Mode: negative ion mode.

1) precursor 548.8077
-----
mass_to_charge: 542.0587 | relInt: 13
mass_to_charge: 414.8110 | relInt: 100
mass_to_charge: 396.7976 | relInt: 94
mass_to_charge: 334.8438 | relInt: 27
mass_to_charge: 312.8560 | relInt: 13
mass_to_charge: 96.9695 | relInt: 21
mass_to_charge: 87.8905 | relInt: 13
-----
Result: Likely inorganic or metal-containing ion. (p = 0.80).

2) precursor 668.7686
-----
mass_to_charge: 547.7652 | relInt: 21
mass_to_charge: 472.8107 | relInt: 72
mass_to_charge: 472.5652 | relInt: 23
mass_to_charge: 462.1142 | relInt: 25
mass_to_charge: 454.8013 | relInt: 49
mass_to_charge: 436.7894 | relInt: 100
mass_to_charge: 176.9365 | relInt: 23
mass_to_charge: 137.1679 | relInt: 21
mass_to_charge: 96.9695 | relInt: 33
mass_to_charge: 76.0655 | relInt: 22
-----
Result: Likely inorganic or metal-containing ion. (p = 0.80).

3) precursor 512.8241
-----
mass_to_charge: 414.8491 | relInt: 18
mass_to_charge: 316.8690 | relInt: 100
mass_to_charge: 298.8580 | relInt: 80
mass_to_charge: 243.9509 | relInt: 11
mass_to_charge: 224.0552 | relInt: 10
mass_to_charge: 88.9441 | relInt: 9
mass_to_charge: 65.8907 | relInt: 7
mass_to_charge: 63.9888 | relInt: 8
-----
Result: Likely inorganic or metal-containing ion. (p = 0.80).

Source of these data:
Source: Homo sapiens
Acquired on: Thermo Q Exactive Orbitrap
Sample metadata: method: negative polarity, reversed-phase C18; extract: butanol-methanol (1:1); strain: LNCaP AI; material: LNCaP AI cells; chromatography: Reversed phase; Acquity CSH C18 (100 x 2.1mm, 1.7um)
Project: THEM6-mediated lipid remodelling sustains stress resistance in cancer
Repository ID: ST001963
